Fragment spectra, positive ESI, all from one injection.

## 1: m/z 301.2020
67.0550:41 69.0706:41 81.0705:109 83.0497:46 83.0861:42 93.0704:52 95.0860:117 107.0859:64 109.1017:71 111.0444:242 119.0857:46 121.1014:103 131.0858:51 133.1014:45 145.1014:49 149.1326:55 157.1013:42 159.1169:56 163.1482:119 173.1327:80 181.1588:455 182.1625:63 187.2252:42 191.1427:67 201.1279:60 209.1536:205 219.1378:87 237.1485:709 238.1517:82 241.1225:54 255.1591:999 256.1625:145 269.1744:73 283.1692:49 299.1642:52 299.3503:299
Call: Likely formula C16H28O5 ([M+H]+, ion C16H29O5+). RT 9.9 min.
Assigned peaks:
- 269.1744 = C15H25O4+
- 255.1591 = C14H23O4+
- 237.1485 = C14H21O3+
- 219.1378 = C14H19O2+
- 209.1536 = C13H21O2+
- 201.1279 = C14H17O+
- 191.1427 = C13H19O+
- 181.1588 = C12H21O+
- 173.1327 = C13H17+
- 163.1482 = C12H19+
- 159.1169 = C12H15+
- 157.1013 = C12H13+
- 149.1326 = C11H17+
- 145.1014 = C11H13+
- 133.1014 = C10H13+
- 131.0858 = C10H11+
- 119.0857 = C9H11+
- 111.0444 = C6H7O2+
- 109.1017 = C8H13+
- 107.0859 = C8H11+
- 95.0860 = C7H11+
- 93.0704 = C7H9+
- 83.0861 = C6H11+
- 83.0497 = C5H7O+
- 81.0705 = C6H9+
- 69.0706 = C5H9+
- 67.0550 = C5H7+

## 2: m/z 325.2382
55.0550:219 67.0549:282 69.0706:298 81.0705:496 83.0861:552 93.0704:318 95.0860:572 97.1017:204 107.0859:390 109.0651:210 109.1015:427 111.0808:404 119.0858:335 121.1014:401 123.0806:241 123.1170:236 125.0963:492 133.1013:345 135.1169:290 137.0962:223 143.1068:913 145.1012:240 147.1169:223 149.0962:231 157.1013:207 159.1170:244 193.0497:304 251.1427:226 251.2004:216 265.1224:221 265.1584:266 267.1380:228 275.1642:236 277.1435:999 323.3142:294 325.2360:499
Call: Likely formula C19H32O4 ([M+H]+, ion C19H33O4+). RT 9.7 min.
Assigned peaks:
- 325.2360 = C19H33O4+ (precursor)
- 251.2004 = C16H27O2+
- 159.1170 = C12H15+
- 157.1013 = C12H13+
- 149.0962 = C10H13O+
- 147.1169 = C11H15+
- 145.1012 = C11H13+
- 143.1068 = C8H15O2+
- 137.0962 = C9H13O+
- 135.1169 = C10H15+
- 133.1013 = C10H13+
- 125.0963 = C8H13O+
- 123.1170 = C9H15+
- 123.0806 = C8H11O+
- 119.0858 = C9H11+
- 111.0808 = C7H11O+
- 109.1015 = C8H13+
- 109.0651 = C7H9O+
- 107.0859 = C8H11+
- 97.1017 = C7H13+
- 95.0860 = C7H11+
- 93.0704 = C7H9+
- 83.0861 = C6H11+
- 81.0705 = C6H9+
- 69.0706 = C5H9+
- 67.0549 = C5H7+
- 55.0550 = C4H7+

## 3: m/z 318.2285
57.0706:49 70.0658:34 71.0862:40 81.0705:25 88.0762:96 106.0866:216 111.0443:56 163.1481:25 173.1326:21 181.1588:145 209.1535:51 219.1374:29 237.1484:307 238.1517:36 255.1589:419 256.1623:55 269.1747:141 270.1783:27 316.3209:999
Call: Ion formula probably C16H32NO5+. RT 9.8 min.
Assigned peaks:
- 269.1747 = C15H25O4+
- 255.1589 = C14H23O4+
- 237.1484 = C14H21O3+
- 209.1535 = C13H21O2+
- 181.1588 = C12H21O+
- 111.0443 = C6H7O2+
- 71.0862 = C5H11+
- 57.0706 = C4H9+

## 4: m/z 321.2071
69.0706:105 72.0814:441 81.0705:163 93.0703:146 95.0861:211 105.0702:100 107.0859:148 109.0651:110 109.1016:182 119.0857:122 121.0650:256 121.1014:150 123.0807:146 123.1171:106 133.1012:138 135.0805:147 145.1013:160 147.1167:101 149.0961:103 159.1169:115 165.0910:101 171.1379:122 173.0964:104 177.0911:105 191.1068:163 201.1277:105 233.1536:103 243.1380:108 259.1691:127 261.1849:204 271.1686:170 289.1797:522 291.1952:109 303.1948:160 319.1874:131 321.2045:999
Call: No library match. No confident formula. Neutral losses: H2O to 303.1948, CH2O to 291.1952, CH4O to 289.1797, C2H4O2 to 261.1849. Small ions: 159.1169 C12H15+, 147.1167 C11H15+, 145.1013 C11H13+, 133.1012 C10H13+, 123.1171 C9H15+, 119.0857 C9H11+, 109.1016 C8H13+, 107.0859 C8H11+, 105.0702 C8H9+, 95.0861 C7H11+, 93.0703 C7H9+, 81.0705 C6H9+, 72.0814 C4H10N+, 69.0706 C5H9+. RT 9.7 min.

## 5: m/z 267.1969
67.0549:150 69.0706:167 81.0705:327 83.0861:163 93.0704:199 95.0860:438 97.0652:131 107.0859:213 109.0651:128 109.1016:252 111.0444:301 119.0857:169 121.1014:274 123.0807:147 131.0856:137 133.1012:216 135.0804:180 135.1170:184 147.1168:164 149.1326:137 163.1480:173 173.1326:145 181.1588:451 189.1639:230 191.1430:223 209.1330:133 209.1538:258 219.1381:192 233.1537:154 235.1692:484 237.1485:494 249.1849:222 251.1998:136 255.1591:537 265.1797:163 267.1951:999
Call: Likely formula C16H26O3 ([M+H]+, ion C16H27O3+). RT 9.9 min.
Assigned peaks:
- 267.1951 = C16H27O3+ (precursor)
- 249.1849 = C16H25O2+
- 237.1485 = C14H21O3+
- 235.1692 = C15H23O2+
- 233.1537 = C15H21O2+
- 219.1381 = C14H19O2+
- 209.1538 = C13H21O2+
- 191.1430 = C13H19O+
- 189.1639 = C14H21+
- 181.1588 = C12H21O+
- 173.1326 = C13H17+
- 163.1480 = C12H19+
- 149.1326 = C11H17+
- 147.1168 = C11H15+
- 135.1170 = C10H15+
- 135.0804 = C9H11O+
- 133.1012 = C10H13+
- 131.0856 = C10H11+
- 123.0807 = C8H11O+
- 119.0857 = C9H11+
- 111.0444 = C6H7O2+
- 109.1016 = C8H13+
- 109.0651 = C7H9O+
- 107.0859 = C8H11+
- 97.0652 = C6H9O+
- 95.0860 = C7H11+
- 93.0704 = C7H9+
- 83.0861 = C6H11+
- 81.0705 = C6H9+
- 69.0706 = C5H9+
- 67.0549 = C5H7+

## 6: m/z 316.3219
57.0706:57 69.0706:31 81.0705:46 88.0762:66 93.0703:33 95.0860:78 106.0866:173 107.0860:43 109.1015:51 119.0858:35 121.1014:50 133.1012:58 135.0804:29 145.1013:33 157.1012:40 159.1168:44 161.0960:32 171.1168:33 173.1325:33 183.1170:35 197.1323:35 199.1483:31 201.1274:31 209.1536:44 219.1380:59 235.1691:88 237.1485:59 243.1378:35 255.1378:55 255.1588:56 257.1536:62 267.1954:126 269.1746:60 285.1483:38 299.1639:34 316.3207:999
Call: Ion formula probably C19H42NO2+. A better scan would help confirm this. RT 9.8 min.

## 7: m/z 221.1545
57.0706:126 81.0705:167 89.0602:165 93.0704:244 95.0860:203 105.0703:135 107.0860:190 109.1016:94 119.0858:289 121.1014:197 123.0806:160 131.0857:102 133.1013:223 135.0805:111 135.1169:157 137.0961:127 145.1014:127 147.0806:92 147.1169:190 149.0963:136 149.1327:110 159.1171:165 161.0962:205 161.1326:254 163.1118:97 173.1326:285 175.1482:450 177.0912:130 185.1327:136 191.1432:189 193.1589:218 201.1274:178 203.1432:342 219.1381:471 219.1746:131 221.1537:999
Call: The ion is C14H21O2+. RT 9.8 min.
Assigned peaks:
- 221.1537 = C14H21O2+ (precursor)
- 203.1432 = C14H19O+
- 193.1589 = C13H21O+
- 191.1432 = C13H19O+
- 185.1327 = C14H17+
- 177.0912 = C11H13O2+
- 175.1482 = C13H19+
- 173.1326 = C13H17+
- 163.1118 = C11H15O+
- 161.1326 = C12H17+
- 161.0962 = C11H13O+
- 159.1171 = C12H15+
- 149.1327 = C11H17+
- 149.0963 = C10H13O+
- 147.1169 = C11H15+
- 147.0806 = C10H11O+
- 145.1014 = C11H13+
- 137.0961 = C9H13O+
- 135.1169 = C10H15+
- 135.0805 = C9H11O+
- 133.1013 = C10H13+
- 131.0857 = C10H11+
- 123.0806 = C8H11O+
- 119.0858 = C9H11+
- 109.1016 = C8H13+
- 107.0860 = C8H11+
- 105.0703 = C8H9+
- 95.0860 = C7H11+
- 93.0704 = C7H9+
- 81.0705 = C6H9+
- 57.0706 = C4H9+

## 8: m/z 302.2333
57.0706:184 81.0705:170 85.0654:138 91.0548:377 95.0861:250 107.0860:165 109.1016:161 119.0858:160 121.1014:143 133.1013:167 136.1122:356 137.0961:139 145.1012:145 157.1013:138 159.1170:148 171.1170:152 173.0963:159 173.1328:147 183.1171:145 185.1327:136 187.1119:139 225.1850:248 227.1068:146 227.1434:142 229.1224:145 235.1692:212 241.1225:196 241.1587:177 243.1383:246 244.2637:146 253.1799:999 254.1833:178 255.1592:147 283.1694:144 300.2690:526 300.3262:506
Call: Ion formula probably C16H32NO4+. RT 9.7 min.
Assigned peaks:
- 253.1799 = C15H25O3+
- 235.1692 = C15H23O2+
- 225.1850 = C14H25O2+
- 185.1327 = C14H17+
- 173.1328 = C13H17+
- 171.1170 = C13H15+
- 159.1170 = C12H15+
- 157.1013 = C12H13+
- 145.1012 = C11H13+
- 137.0961 = C9H13O+
- 133.1013 = C10H13+
- 119.0858 = C9H11+
- 109.1016 = C8H13+
- 107.0860 = C8H11+
- 95.0861 = C7H11+
- 91.0548 = C7H7+
- 85.0654 = C5H9O+
- 81.0705 = C6H9+
- 57.0706 = C4H9+

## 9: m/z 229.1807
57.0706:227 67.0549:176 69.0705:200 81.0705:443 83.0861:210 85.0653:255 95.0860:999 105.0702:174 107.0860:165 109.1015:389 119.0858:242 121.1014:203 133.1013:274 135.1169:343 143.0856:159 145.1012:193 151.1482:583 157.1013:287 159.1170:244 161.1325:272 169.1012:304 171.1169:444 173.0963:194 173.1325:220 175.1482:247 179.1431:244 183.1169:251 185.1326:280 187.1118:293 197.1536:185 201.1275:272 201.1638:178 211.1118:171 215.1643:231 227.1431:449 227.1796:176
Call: Likely formula C13H24O3 ([M+H]+, ion C13H25O3+). RT 9.9 min.
Assigned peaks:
- 215.1643 = C12H23O3+
- 197.1536 = C12H21O2+
- 179.1431 = C12H19O+
- 175.1482 = C13H19+
- 161.1325 = C12H17+
- 159.1170 = C12H15+
- 151.1482 = C11H19+
- 145.1012 = C11H13+
- 135.1169 = C10H15+
- 133.1013 = C10H13+
- 119.0858 = C9H11+
- 109.1015 = C8H13+
- 107.0860 = C8H11+
- 105.0702 = C8H9+
- 95.0860 = C7H11+
- 85.0653 = C5H9O+
- 83.0861 = C6H11+
- 81.0705 = C6H9+
- 69.0705 = C5H9+
- 67.0549 = C5H7+
- 57.0706 = C4H9+

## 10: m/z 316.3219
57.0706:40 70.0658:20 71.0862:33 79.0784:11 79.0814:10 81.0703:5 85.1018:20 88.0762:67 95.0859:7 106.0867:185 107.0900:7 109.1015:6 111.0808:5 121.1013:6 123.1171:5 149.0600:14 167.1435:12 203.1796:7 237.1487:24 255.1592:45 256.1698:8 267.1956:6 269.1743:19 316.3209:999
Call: Ion formula probably C19H42NO2+. RT 9.7 min.
Candidates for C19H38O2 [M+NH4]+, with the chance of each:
- FA 19:0, CCCCCCCCCCCCCCCCCCC(=O)O (0.30)
- Methyl stearate, CCCCCCCCCCCCCCCCCC(=O)OC (0.09)
- something else (0.61)
Assigned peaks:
- 316.3209 = C19H42NO2+ (precursor)
- 167.1435 = C11H19O+
- 106.0867 = C4H12NO2+
- 88.0762 = C4H10NO+
- 85.1018 = C6H13+
- 71.0862 = C5H11+
- 70.0658 = C4H8N+
- 57.0706 = C4H9+

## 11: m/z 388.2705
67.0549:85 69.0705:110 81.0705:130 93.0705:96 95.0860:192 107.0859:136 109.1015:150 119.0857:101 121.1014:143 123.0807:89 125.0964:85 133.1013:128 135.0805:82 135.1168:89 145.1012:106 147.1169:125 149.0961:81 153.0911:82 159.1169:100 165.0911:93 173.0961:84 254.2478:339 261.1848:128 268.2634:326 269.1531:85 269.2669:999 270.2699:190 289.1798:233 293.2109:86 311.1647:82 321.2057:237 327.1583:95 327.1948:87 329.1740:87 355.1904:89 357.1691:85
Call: Ion formula probably C20H38NO6+. RT 9.8 min.
Assigned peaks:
- 321.2057 = C19H29O4+
- 293.2109 = C18H29O3+
- 289.1798 = C18H25O3+
- 268.2634 = C17H34NO+
- 261.1848 = C17H25O2+
- 254.2478 = C16H32NO+
- 173.0961 = C12H13O+
- 165.0911 = C10H13O2+
- 159.1169 = C12H15+
- 153.0911 = C9H13O2+
- 149.0961 = C10H13O+
- 147.1169 = C11H15+
- 145.1012 = C11H13+
- 135.1168 = C10H15+
- 135.0805 = C9H11O+
- 133.1013 = C10H13+
- 125.0964 = C8H13O+
- 123.0807 = C8H11O+
- 119.0857 = C9H11+
- 109.1015 = C8H13+
- 107.0859 = C8H11+
- 95.0860 = C7H11+
- 93.0705 = C7H9+
- 81.0705 = C6H9+
- 69.0705 = C5H9+
- 67.0549 = C5H7+

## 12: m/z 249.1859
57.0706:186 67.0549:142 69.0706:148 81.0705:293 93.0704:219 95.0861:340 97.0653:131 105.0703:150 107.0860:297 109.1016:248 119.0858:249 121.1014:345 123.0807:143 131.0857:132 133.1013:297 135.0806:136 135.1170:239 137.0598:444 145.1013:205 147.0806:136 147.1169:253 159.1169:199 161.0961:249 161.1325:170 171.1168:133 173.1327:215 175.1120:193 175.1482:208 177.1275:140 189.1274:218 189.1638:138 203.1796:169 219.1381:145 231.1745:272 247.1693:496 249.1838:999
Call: The ion is C16H25O2+. RT 9.9 min.
Assigned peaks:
- 249.1838 = C16H25O2+ (precursor)
- 231.1745 = C16H23O+
- 219.1381 = C14H19O2+
- 203.1796 = C15H23+
- 189.1638 = C14H21+
- 189.1274 = C13H17O+
- 177.1275 = C12H17O+
- 175.1482 = C13H19+
- 175.1120 = C12H15O+
- 173.1327 = C13H17+
- 171.1168 = C13H15+
- 161.1325 = C12H17+
- 161.0961 = C11H13O+
- 159.1169 = C12H15+
- 147.1169 = C11H15+
- 147.0806 = C10H11O+
- 145.1013 = C11H13+
- 137.0598 = C8H9O2+
- 135.1170 = C10H15+
- 135.0806 = C9H11O+
- 133.1013 = C10H13+
- 131.0857 = C10H11+
- 123.0807 = C8H11O+
- 119.0858 = C9H11+
- 109.1016 = C8H13+
- 107.0860 = C8H11+
- 105.0703 = C8H9+
- 97.0653 = C6H9O+
- 95.0861 = C7H11+
- 93.0704 = C7H9+
- 81.0705 = C6H9+
- 69.0706 = C5H9+
- 67.0549 = C5H7+
- 57.0706 = C4H9+

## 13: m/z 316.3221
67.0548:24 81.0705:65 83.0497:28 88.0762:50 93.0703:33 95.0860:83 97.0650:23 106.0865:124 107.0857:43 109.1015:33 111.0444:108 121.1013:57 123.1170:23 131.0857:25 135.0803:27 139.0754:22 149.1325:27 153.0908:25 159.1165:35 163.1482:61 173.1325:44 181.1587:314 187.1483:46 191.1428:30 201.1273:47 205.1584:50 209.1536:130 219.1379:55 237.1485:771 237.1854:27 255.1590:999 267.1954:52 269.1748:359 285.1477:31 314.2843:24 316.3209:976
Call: Ion formula probably C19H42NO2+. A better scan would help confirm this. Much of the strong signal is not assigned to this ion. RT 9.9 min.

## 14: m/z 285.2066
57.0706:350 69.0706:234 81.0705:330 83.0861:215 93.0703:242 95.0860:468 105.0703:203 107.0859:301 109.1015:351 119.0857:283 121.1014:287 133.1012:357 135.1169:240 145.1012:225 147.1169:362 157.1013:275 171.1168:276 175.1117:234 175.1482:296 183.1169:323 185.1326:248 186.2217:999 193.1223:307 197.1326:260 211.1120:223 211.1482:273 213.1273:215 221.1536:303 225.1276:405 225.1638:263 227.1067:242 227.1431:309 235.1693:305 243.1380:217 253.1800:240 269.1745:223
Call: Likely formula C16H28O4 ([M+H]+, ion C16H29O4+). RT 9.8 min.
Assigned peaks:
- 269.1745 = C15H25O4+
- 253.1800 = C15H25O3+
- 235.1693 = C15H23O2+
- 221.1536 = C14H21O2+
- 197.1326 = C15H17+
- 185.1326 = C14H17+
- 183.1169 = C14H15+
- 175.1482 = C13H19+
- 171.1168 = C13H15+
- 147.1169 = C11H15+
- 145.1012 = C11H13+
- 135.1169 = C10H15+
- 133.1012 = C10H13+
- 119.0857 = C9H11+
- 109.1015 = C8H13+
- 107.0859 = C8H11+
- 105.0703 = C8H9+
- 95.0860 = C7H11+
- 93.0703 = C7H9+
- 83.0861 = C6H11+
- 81.0705 = C6H9+
- 69.0706 = C5H9+
- 57.0706 = C4H9+

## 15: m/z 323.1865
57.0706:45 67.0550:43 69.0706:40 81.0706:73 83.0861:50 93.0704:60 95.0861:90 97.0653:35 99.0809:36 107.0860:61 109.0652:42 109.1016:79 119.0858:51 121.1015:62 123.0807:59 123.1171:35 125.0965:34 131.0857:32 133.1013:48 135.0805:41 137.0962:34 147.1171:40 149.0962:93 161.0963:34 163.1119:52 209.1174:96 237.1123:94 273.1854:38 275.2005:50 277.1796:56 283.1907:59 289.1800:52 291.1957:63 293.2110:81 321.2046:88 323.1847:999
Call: Ion formula probably C18H27O5+. A better scan would help confirm this. RT 9.9 min.
Assigned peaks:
- 323.1847 = C18H27O5+ (precursor)
- 277.1796 = C17H25O3+
- 237.1123 = C13H17O4+
- 209.1174 = C12H17O3+
- 163.1119 = C11H15O+
- 161.0963 = C11H13O+
- 149.0962 = C10H13O+
- 147.1171 = C11H15+
- 137.0962 = C9H13O+
- 135.0805 = C9H11O+
- 133.1013 = C10H13+
- 131.0857 = C10H11+
- 125.0965 = C8H13O+
- 123.1171 = C9H15+
- 123.0807 = C8H11O+
- 119.0858 = C9H11+
- 109.1016 = C8H13+
- 109.0652 = C7H9O+
- 107.0860 = C8H11+
- 99.0809 = C6H11O+
- 97.0653 = C6H9O+
- 95.0861 = C7H11+
- 93.0704 = C7H9+
- 83.0861 = C6H11+
- 81.0706 = C6H9+
- 69.0706 = C5H9+
- 67.0550 = C5H7+
- 57.0706 = C4H9+

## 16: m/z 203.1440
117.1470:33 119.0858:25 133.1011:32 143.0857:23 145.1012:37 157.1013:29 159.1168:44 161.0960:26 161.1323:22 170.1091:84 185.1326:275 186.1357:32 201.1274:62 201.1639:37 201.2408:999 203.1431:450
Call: The ion is C14H19O+. Much of the strong signal is not assigned to this ion. RT 9.9 min.

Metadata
Listed for the study as a whole: Synechococcus, environmental samples
Mass spectrometer: Q Exactive HF-X
Preparation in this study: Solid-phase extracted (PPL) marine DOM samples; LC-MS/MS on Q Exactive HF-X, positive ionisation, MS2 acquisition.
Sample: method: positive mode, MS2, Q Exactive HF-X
Study: DOM Interlab-LCMS 2021 - lab 18
